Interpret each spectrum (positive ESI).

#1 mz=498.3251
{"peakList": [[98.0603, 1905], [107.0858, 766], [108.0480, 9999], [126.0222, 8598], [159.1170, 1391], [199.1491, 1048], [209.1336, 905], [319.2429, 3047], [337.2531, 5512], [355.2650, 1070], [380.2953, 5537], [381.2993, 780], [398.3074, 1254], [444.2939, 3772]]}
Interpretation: Tentatively CC(CCC(=O)NCCS(C)=O)C1CCC2C3C(O)CC4CC(O)CCC4(C)C3CC(O)C12C (C27H47NO5S, [M+H]+). Class: Steroids and steroid derivatives. Observed at 4.3 min.
Candidates for C27H47NO5S [M+H]+, with the chance of each: CC(CCC(=O)NCCS(C)=O)C1CCC2C3C(O)CC4CC(O)CCC4(C)C3CC(O)C12C: 0.55; none of these: 0.45
Peak formulas, by exact mass: 444.2939 C27H42NO2S+; 398.3074 C26H40NO2+; 380.2953 C26H38NO+; 355.2650 C24H35O2+; 337.2531 C24H33O+; 319.2429 C24H31+; 209.1336 C16H17+; 199.1491 C15H19+; 159.1170 C12H15+; 126.0222 C2H8NO3S+; 108.0480 C3H10NOS+; 107.0858 C8H11+; 98.0603 C5H8NO+

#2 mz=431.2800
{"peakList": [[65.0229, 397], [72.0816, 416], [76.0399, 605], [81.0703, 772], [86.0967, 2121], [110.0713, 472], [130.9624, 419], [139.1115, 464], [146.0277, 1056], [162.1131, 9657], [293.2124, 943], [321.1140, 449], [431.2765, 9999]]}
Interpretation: Low-mass fragments fit 162.1131 C7H16NO3+, 86.0967 C5H12N+, 81.0703 C6H9+, 76.0399 C2H6NO2+. Observed at 4.3 min.

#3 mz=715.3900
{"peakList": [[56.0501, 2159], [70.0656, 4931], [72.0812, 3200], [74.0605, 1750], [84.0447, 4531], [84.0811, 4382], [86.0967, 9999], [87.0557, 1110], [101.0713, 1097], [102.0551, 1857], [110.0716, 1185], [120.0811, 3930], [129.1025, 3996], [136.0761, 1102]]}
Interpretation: Low-mass fragments fit 136.0761 C8H10NO+, 129.1025 C6H13N2O+, 120.0811 C8H10N+, 110.0716 C5H8N3+, 102.0551 C4H8NO2+, 101.0713 C4H9N2O+, 87.0557 C3H7N2O+, 86.0967 C5H12N+, 84.0811 C5H10N+, 84.0447 C4H6NO+, 74.0605 C3H8NO+, 72.0812 C4H10N+, 70.0656 C4H8N+, 56.0501 C3H6N+. Observed at 4.2 min.

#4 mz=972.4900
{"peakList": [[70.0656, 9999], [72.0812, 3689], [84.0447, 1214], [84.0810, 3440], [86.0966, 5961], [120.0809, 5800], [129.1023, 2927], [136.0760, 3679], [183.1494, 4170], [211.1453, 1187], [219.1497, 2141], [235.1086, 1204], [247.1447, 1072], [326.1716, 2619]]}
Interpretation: Tentative composition C50H67N8O12+. What was isolated is the M+1 isotope of that ion. Observed at 3.9 min.

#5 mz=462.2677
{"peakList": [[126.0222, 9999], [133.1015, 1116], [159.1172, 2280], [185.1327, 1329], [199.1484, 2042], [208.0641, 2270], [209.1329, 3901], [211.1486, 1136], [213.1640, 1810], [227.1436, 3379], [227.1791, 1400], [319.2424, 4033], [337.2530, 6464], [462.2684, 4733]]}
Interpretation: Tentative composition C26H40NO4S+. Observed at 4.2 min.
Peak formulas, by exact mass: 462.2684 C26H40NO4S+ (precursor); 337.2530 C24H33O+; 319.2424 C24H31+; 227.1791 C17H23+; 227.1436 C16H19O+; 213.1640 C16H21+; 211.1486 C16H19+; 209.1329 C16H17+; 208.0641 C7H14NO4S+; 199.1484 C15H19+; 185.1327 C14H17+; 159.1172 C12H15+; 133.1015 C10H13+; 126.0222 C2H8NO3S+

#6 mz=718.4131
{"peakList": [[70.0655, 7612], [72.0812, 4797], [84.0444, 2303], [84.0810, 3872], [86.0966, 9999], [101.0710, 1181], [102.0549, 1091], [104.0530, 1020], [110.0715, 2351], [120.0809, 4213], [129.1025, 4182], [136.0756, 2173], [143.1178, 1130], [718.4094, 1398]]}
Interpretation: Tentative composition C35H56N7O9+. Another ion of the same compound would help confirm this. Observed at 3.9 min.
Peak formulas, by exact mass: 718.4094 C35H56N7O9+ (precursor); 143.1178 C7H15N2O+; 136.0756 C8H10NO+; 129.1025 C6H13N2O+; 120.0809 C8H10N+; 110.0715 C5H8N3+; 102.0549 C4H8NO2+; 101.0710 C4H9N2O+; 86.0966 C5H12N+; 84.0810 C5H10N+; 84.0444 C4H6NO+; 72.0812 C4H10N+; 70.0655 C4H8N+

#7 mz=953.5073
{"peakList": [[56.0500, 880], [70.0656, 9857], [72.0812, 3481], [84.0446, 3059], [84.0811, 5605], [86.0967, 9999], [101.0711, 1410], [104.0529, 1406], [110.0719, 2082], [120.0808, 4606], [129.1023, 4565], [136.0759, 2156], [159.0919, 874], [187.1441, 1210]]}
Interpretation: Likely formula C44H70N10O12 ([M+Na]+, ion C44H70N10NaO12+). Another ion of the same compound would help confirm this. Observed at 3.9 min.
Peak formulas, by exact mass: 187.1441 C9H19N2O2+; 159.0919 C10H11N2+; 136.0759 C8H10NO+; 129.1023 C6H13N2O+; 120.0808 C8H10N+; 110.0719 C5H8N3+; 101.0711 C4H9N2O+; 86.0967 C5H12N+; 84.0811 C5H10N+; 84.0446 C4H6NO+; 72.0812 C4H10N+; 70.0656 C4H8N+; 56.0500 C3H6N+

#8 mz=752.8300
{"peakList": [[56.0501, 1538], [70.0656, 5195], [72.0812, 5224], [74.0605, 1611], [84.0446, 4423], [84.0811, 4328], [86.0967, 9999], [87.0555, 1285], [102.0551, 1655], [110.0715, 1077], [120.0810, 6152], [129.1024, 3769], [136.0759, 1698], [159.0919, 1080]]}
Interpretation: Low-mass fragments fit 159.0919 C10H11N2+, 136.0759 C8H10NO+, 129.1024 C6H13N2O+, 120.0810 C8H10N+, 110.0715 C5H8N3+, 102.0551 C4H8NO2+, 87.0555 C3H7N2O+, 86.0967 C5H12N+, 84.0811 C5H10N+, 84.0446 C4H6NO+, 74.0605 C3H8NO+, 72.0812 C4H10N+, 70.0656 C4H8N+, 56.0501 C3H6N+. Observed at 4.3 min.

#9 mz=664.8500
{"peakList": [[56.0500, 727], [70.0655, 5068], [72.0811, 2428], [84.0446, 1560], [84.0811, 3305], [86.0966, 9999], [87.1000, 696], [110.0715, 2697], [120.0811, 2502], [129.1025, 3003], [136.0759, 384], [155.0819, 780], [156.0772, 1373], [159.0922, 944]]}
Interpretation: Low-mass fragments fit 159.0922 C10H11N2+, 156.0772 C6H10N3O2+, 155.0819 C7H11N2O2+, 129.1025 C6H13N2O+, 120.0811 C8H10N+, 110.0715 C5H8N3+, 86.0966 C5H12N+, 84.0811 C5H10N+, 84.0446 C4H6NO+, 72.0811 C4H10N+, 70.0655 C4H8N+, 56.0500 C3H6N+. Observed at 4.0 min.

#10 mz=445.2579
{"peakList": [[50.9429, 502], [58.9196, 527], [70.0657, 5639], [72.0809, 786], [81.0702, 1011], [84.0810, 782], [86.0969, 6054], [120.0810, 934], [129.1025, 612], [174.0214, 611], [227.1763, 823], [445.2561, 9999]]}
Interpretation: Low-mass fragments fit 129.1025 C6H13N2O+, 120.0810 C8H10N+, 86.0969 C5H12N+, 84.0810 C5H10N+, 81.0702 C6H9+, 72.0809 C4H10N+, 70.0657 C4H8N+. Observed at 4.1 min.

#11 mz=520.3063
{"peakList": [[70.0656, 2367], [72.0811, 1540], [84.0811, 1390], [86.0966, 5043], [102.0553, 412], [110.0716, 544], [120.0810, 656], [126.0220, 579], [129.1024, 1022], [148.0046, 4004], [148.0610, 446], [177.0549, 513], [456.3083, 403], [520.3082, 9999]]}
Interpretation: Tentative composition C27H47NNaO5S+. Observed at 4.0 min.
Candidates for C27H47NO5S [M+Na]+, with the chance of each: O=C(CCCCCCCCCCCCCCCCCCc1ccc(O)cc1)NCCS(=O)(=O)O (in silico): 0.11; CC(CCC(=O)NCCS(=O)(=O)O)C1CCC2C1(C)CCC1C3(C)CCCCC3CC(O)C12C: 0.03; CC1CCC2(C)C(C1)CC(O)C1C2CCC2(C)C(C(C)CCC(=O)NCCS(=O)(=O)O)CCC12: 0.03; none of these: 0.83
Peak formulas, by exact mass: 520.3082 C27H47NNaO5S+ (precursor); 456.3083 C26H43NNaO4+; 177.0549 C10H9O3+; 148.0610 C5H10NO4+; 148.0046 C2H7NNaO3S+; 126.0220 C2H8NO3S+; 120.0810 C8H10N+; 102.0553 C4H8NO2+; 86.0966 C5H12N+; 84.0811 C5H10N+; 72.0811 C4H10N+; 70.0656 C4H8N+

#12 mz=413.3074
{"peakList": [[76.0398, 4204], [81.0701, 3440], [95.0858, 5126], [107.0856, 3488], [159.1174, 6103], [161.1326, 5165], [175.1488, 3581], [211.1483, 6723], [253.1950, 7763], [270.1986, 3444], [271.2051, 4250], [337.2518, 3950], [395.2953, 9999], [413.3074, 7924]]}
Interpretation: Low-mass fragments fit 161.1326 C12H17+, 159.1174 C12H15+, 107.0856 C8H11+, 95.0858 C7H11+, 81.0701 C6H9+, 76.0398 C2H6NO2+. Observed at 4.1 min.

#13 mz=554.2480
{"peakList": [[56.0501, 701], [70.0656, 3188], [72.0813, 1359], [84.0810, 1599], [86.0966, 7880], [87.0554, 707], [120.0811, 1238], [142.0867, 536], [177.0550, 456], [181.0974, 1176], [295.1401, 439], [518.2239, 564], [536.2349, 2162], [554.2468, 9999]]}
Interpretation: Formula candidates: C30H34F2N3O5+, score 0.17. Low-mass fragments fit 142.0867 C7H12NO2+, 120.0811 C8H10N+, 87.0554 C3H7N2O+, 86.0966 C5H12N+, 84.0810 C5H10N+, 72.0813 C4H10N+, 70.0656 C4H8N+, 56.0501 C3H6N+. Observed at 4.2 min.

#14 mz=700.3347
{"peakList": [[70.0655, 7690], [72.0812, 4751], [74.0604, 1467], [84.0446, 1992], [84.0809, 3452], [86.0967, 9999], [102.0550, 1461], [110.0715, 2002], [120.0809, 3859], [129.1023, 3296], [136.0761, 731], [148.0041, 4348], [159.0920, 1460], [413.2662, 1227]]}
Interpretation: Low-mass fragments fit 159.0920 C10H11N2+, 136.0761 C8H10NO+, 129.1023 C6H13N2O+, 120.0809 C8H10N+, 110.0715 C5H8N3+, 102.0550 C4H8NO2+, 86.0967 C5H12N+, 84.0809 C5H10N+, 84.0446 C4H6NO+, 74.0604 C3H8NO+, 72.0812 C4H10N+, 70.0655 C4H8N+. Observed at 3.9 min.

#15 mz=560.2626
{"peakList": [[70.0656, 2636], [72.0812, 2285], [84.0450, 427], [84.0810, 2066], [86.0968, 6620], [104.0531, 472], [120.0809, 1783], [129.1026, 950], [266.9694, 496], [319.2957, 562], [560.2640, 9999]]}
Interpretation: Low-mass fragments fit 129.1026 C6H13N2O+, 120.0809 C8H10N+, 86.0968 C5H12N+, 84.0810 C5H10N+, 84.0450 C4H6NO+, 72.0812 C4H10N+, 70.0656 C4H8N+. Observed at 4.2 min.

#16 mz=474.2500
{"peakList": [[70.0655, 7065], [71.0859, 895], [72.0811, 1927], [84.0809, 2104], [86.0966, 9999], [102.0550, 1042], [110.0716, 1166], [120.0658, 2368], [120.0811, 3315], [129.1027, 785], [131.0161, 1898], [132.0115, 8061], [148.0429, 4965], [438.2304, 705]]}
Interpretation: Tentative composition C23H40NO7S+. A better scan would help confirm this. Observed at 4.0 min.
Peak formulas, by exact mass: 438.2304 C23H36NO5S+; 148.0429 C5H10NO2S+; 132.0115 C4H6NO2S+; 131.0161 C5H7O2S+; 120.0811 C8H10N+; 120.0658 C4H10NO3+; 102.0550 C4H8NO2+; 86.0966 C5H12N+; 84.0809 C5H10N+; 72.0811 C4H10N+; 71.0859 C5H11+; 70.0655 C4H8N+

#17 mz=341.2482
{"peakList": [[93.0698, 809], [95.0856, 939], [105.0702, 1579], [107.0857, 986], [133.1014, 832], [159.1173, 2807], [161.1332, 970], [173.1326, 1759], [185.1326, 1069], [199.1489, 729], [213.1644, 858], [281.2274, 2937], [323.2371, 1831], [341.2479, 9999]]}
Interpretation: Precursor loses H2O to 323.2371, C2H4O2 to 281.2274. Low-mass fragments fit 173.1326 C13H17+, 161.1332 C12H17+, 159.1173 C12H15+, 133.1014 C10H13+, 107.0857 C8H11+, 105.0702 C8H9+, 95.0856 C7H11+, 93.0698 C7H9+. Observed at 4.2 min.

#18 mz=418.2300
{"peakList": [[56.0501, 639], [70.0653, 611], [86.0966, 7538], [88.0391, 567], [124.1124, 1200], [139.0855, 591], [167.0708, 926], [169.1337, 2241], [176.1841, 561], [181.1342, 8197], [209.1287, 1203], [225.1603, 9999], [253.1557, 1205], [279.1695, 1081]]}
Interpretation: Low-mass fragments fit 124.1124 C8H14N+, 88.0391 C3H6NO2+, 86.0966 C5H12N+, 70.0653 C4H8N+, 56.0501 C3H6N+. Observed at 4.3 min.

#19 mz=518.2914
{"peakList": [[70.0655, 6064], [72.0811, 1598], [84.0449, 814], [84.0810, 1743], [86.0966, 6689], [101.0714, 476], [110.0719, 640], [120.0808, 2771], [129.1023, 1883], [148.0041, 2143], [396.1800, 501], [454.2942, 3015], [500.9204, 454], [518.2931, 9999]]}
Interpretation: Tentative composition C27H45NNaO5S+. Observed at 4.0 min.
Candidates for C27H45NO5S [M+Na]+, with the chance of each: CC(CCC(=O)NCCS(=O)(=O)O)C1CCC2C3CCC4CC(C=O)CCC4(C)C3CCC12C (in silico): 0.17; none of these: 0.83
Peak formulas, by exact mass: 518.2931 C27H45NNaO5S+ (precursor); 454.2942 C26H41NNaO4+; 120.0808 C8H10N+; 86.0966 C5H12N+; 84.0810 C5H10N+; 84.0449 C4H6NO+; 72.0811 C4H10N+; 70.0655 C4H8N+

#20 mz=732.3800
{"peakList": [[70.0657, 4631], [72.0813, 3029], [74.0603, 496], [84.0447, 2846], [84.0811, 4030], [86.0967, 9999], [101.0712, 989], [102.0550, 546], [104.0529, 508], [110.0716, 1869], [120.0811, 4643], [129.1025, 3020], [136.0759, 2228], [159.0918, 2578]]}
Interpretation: Low-mass fragments fit 159.0918 C10H11N2+, 136.0759 C8H10NO+, 129.1025 C6H13N2O+, 120.0811 C8H10N+, 110.0716 C5H8N3+, 102.0550 C4H8NO2+, 101.0712 C4H9N2O+, 86.0967 C5H12N+, 84.0811 C5H10N+, 84.0447 C4H6NO+, 72.0813 C4H10N+, 70.0657 C4H8N+. Observed at 4.1 min.

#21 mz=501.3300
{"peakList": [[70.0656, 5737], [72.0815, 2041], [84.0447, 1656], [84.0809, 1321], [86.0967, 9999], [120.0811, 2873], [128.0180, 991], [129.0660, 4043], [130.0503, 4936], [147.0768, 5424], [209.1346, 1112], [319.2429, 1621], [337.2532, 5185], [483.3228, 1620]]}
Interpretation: [M+H-2H2O]+ of C29H48N2O7; a weak lead is Gln-CA, CC(CCC(=O)NC(CCC(N)=O)C(=O)O)C1CCC2C3C(O)CC4CC(O)CCC4(C)C3CC(O)C12C or something close to it. A better scan would help confirm this. Observed at 4.3 min.
Candidates for C29H48N2O7 [M+H-2H2O]+, with the chance of each: Gln-CA, CC(CCC(=O)NC(CCC(N)=O)C(=O)O)C1CCC2C3C(O)CC4CC(O)CCC4(C)C3CC(O)C12C: 0.37; none of these: 0.63
Peak formulas, by exact mass: 483.3228 C29H43N2O4+; 337.2532 C24H33O+; 319.2429 C24H31+; 147.0768 C5H11N2O3+; 130.0503 C5H8NO3+; 129.0660 C5H9N2O2+; 120.0811 C8H10N+; 86.0967 C5H12N+; 84.0809 C5H10N+; 84.0447 C4H6NO+; 72.0815 C4H10N+; 70.0656 C4H8N+

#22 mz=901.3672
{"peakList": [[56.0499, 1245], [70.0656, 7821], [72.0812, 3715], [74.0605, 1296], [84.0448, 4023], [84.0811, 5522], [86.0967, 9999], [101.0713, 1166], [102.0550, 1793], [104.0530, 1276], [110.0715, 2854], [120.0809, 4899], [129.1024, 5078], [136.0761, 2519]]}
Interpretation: Low-mass fragments fit 136.0761 C8H10NO+, 129.1024 C6H13N2O+, 120.0809 C8H10N+, 110.0715 C5H8N3+, 102.0550 C4H8NO2+, 101.0713 C4H9N2O+, 86.0967 C5H12N+, 84.0811 C5H10N+, 84.0448 C4H6NO+, 74.0605 C3H8NO+, 72.0812 C4H10N+, 70.0656 C4H8N+, 56.0499 C3H6N+. Observed at 4.1 min.

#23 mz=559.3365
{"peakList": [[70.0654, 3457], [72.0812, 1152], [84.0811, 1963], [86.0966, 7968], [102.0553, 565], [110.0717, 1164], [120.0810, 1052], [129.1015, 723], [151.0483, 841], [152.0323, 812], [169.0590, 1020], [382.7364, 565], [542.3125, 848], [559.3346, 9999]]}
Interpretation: Likely Gln-CA, CC(CCC(=O)NC(CCC(N)=O)C(=O)O)C1CCC2C3C(O)CC4CC(O)CCC4(C)C3CC(O)C12C or a close isomer (C29H48N2O7, [M+Na]+). Class: Steroids and steroid derivatives. A better scan would help confirm this. Observed at 4.3 min.
Peak formulas, by exact mass: 559.3346 C29H48N2NaO7+ (precursor); 169.0590 C5H10N2NaO3+; 152.0323 C5H7NNaO3+; 151.0483 C5H8N2NaO2+; 120.0810 C8H10N+; 102.0553 C4H8NO2+; 86.0966 C5H12N+; 84.0811 C5H10N+; 72.0812 C4H10N+; 70.0654 C4H8N+

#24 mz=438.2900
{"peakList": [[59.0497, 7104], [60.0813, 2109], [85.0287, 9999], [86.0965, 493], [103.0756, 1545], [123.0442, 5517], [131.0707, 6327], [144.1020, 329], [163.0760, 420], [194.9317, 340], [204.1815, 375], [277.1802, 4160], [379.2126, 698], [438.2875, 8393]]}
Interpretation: Low-mass fragments fit 131.0707 C6H11O3+, 123.0442 C7H7O2+, 103.0756 C5H11O2+, 85.0287 C4H5O2+, 60.0813 C3H10N+, 59.0497 C3H7O+. Observed at 4.3 min.

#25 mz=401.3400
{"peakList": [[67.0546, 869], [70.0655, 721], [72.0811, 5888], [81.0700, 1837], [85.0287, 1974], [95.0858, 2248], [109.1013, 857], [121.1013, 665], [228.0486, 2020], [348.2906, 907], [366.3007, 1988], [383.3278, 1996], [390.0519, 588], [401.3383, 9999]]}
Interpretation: Likely formula C22H44N2O4 ([M+H]+, ion C22H45N2O4+). Observed at 4.2 min.
Peak formulas, by exact mass: 401.3383 C22H45N2O4+ (precursor); 383.3278 C22H43N2O3+; 366.3007 C22H40NO3+; 348.2906 C22H38NO2+; 121.1013 C9H13+; 109.1013 C8H13+; 95.0858 C7H11+; 85.0287 C4H5O2+; 81.0700 C6H9+; 72.0811 C4H10N+; 70.0655 C4H8N+; 67.0546 C5H7+

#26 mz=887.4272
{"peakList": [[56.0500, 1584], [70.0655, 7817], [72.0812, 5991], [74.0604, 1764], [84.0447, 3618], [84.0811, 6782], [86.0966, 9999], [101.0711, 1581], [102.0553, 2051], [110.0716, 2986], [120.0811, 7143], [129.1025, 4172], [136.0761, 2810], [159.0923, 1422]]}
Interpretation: Low-mass fragments fit 159.0923 C10H11N2+, 136.0761 C8H10NO+, 129.1025 C6H13N2O+, 120.0811 C8H10N+, 110.0716 C5H8N3+, 102.0553 C4H8NO2+, 101.0711 C4H9N2O+, 86.0966 C5H12N+, 84.0811 C5H10N+, 84.0447 C4H6NO+, 74.0604 C3H8NO+, 72.0812 C4H10N+, 70.0655 C4H8N+, 56.0500 C3H6N+. Observed at 4.2 min.

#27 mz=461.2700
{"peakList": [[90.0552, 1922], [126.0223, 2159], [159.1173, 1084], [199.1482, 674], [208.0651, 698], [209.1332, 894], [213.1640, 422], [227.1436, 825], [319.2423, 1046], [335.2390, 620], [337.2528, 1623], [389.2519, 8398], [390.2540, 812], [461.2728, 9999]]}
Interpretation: Tentative composition C21H42NaO9+. A better scan would help confirm this. Observed at 4.3 min.
Candidates for C21H42O9 [M+Na]+, with the chance of each: CCCCCCOCCOCCOCCOCCOCCOCCOCCC(=O)O: 0.24; CC(O)COC(C)COC(C)COC(C)COC(C)COC(C)COCCC(=O)O: 0.11; none of these: 0.65
Peak formulas, by exact mass: 461.2728 C21H42NaO9+ (precursor); 389.2519 C18H38NaO7+; 227.1436 C16H19O+; 213.1640 C16H21+; 209.1332 C16H17+; 199.1482 C15H19+; 159.1173 C12H15+

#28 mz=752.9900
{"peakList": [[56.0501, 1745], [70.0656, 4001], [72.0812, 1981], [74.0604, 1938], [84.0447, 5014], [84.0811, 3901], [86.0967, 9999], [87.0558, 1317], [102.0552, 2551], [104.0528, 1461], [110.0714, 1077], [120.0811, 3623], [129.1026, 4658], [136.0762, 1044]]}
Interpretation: Low-mass fragments fit 136.0762 C8H10NO+, 129.1026 C6H13N2O+, 120.0811 C8H10N+, 110.0714 C5H8N3+, 102.0552 C4H8NO2+, 87.0558 C3H7N2O+, 86.0967 C5H12N+, 84.0811 C5H10N+, 84.0447 C4H6NO+, 74.0604 C3H8NO+, 72.0812 C4H10N+, 70.0656 C4H8N+, 56.0501 C3H6N+. Observed at 4.1 min.

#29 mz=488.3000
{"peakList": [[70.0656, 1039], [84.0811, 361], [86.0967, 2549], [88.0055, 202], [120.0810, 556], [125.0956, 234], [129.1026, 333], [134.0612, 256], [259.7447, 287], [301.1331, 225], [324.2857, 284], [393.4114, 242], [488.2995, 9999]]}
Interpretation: Tentative composition C28H42NO6+. Another ion of the same compound would help confirm this. Observed at 4.1 min.
Peak formulas, by exact mass: 488.2995 C28H42NO6+ (precursor); 134.0612 C8H8NO+; 125.0956 C8H13O+; 120.0810 C8H10N+; 86.0967 C5H12N+; 84.0811 C5H10N+; 70.0656 C4H8N+

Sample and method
Sample origin: Mus musculus
Instrument: Q Exactive
Extract: methanol-water (1:1)
Method: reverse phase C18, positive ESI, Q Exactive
Study: ABX 3D Mouse Plates 1-16
Keywords: 3DMouse
